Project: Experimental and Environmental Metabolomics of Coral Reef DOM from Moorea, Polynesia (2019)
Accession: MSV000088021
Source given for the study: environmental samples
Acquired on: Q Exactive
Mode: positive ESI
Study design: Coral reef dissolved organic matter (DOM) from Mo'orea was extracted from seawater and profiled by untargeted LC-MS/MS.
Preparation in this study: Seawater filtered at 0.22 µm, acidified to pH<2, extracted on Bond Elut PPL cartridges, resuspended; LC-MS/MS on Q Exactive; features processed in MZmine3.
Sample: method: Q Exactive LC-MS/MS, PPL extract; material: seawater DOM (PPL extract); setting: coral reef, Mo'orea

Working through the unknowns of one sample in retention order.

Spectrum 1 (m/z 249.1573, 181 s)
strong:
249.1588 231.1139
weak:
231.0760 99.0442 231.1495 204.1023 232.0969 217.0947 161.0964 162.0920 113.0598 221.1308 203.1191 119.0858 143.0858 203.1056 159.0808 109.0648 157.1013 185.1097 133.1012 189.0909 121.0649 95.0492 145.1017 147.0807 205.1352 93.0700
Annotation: Tentative composition C12H22N2NaO2+. Another ion of the same compound would help confirm this.

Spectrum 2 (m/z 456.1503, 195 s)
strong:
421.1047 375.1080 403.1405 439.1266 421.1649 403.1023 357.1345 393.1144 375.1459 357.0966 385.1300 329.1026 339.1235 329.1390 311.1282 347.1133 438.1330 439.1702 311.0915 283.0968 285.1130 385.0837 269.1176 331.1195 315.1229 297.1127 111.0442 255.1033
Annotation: Tentative composition C20H26NO11+.
Peak assignments: 111.0442 = C6H7O2+; 269.1176 = C17H17O3+; 283.0968 = C17H15O4+; 285.1130 = C17H17O4+; 297.1127 = C18H17O4+; 311.0915 = C18H15O5+; 311.1282 = C19H19O4+; 315.1229 = C18H19O5+; 329.1026 = C18H17O6+; 329.1390 = C19H21O5+; 347.1133 = C18H19O7+; 357.0966 = C19H17O7+ (loss of CH9NO4); 375.1080 = C19H19O8+ (loss of CH7NO3); 403.1023 = C20H19O9+ (loss of 2 H2O + NH3)

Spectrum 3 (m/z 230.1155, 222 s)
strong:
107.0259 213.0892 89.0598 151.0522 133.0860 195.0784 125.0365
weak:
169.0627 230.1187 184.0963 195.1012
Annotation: [M+NH4]+ of C8H17ClO4, probably 2-[2-[2-(2-chloroethoxy)ethoxy]ethoxy]ethanol, OCCOCCOCCOCCCl.
Candidates for C8H17ClO4 [M+NH4]+, with the chance of each: 2-[2-[2-(2-chloroethoxy)ethoxy]ethoxy]ethanol, OCCOCCOCCOCCCl (72%); not listed (28%)
Peak assignments: 89.0598 = C4H9O2+ (*CCOCCO); 107.0259 = C4H8ClO+ (*CCOCCCl); 125.0365 = C4H10ClO2+ (*OCCOCCCl); 133.0860 = C6H13O3+ (*CCOCCOCCO); 151.0522 = C6H12ClO2+ (*CCOCCOCCCl); 169.0627 = C6H14ClO3+ (*OCCOCCOCCCl); 195.0784 = C8H16ClO3+ (loss of H2O + NH3); 213.0892 = C8H18ClO4+ (loss of NH3)

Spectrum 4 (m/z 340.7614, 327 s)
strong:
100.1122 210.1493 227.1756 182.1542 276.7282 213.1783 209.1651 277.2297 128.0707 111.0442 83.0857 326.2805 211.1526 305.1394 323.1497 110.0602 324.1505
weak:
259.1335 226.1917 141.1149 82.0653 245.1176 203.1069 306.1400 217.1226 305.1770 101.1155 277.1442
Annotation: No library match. No confident formula. By mass alone: 128.0707 C6H10NO2+, 111.0442 C6H7O2+, 110.0602 C6H8NO+, 100.1122 C6H14N+, 83.0857 C6H11+, 82.0653 C5H8N+.

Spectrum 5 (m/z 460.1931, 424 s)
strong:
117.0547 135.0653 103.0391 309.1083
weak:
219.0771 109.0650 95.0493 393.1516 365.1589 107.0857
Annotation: Tentative composition C22H31NNaO8+. Another ion of the same compound would help confirm this.
Peak assignments: 103.0391 = C4H7O3+; 117.0547 = C5H9O3+; 135.0653 = C5H11O4+

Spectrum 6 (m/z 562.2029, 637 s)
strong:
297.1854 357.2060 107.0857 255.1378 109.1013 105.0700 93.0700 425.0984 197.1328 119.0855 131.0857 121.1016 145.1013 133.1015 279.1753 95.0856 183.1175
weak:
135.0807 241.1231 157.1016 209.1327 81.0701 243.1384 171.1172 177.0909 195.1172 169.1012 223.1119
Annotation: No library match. No confident formula. By mass alone: 171.1172 C13H15+, 169.1012 C13H13+, 157.1016 C12H13+, 145.1013 C11H13+, 135.0807 C9H11O+, 133.1015 C10H13+, 131.0857 C10H11+, 121.1016 C9H13+, 119.0855 C9H11+, 109.1013 C8H13+, 107.0857 C8H11+, 105.0700 C8H9+, 95.0856 C7H11+, 93.0700 C7H9+, 81.0701 C6H9+.

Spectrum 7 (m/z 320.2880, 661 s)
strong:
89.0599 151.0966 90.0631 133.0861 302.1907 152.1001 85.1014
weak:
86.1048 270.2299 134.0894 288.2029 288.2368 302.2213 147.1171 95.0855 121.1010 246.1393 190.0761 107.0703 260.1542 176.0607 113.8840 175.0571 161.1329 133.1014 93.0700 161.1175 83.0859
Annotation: [M+H]+ of C18H38O4; a weak lead is Triethylene Glycol Monododecyl Ether, CCCCCCCCCCCCOCCOCCOCCO or something close to it. What was isolated is the M+1 isotope of that ion.

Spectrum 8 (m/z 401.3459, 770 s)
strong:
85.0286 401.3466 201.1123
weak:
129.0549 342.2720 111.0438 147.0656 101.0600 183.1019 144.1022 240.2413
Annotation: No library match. No confident formula. By mass alone: 147.0656 C6H11O4+, 129.0549 C6H9O3+, 111.0438 C6H7O2+, 85.0286 C4H5O2+.
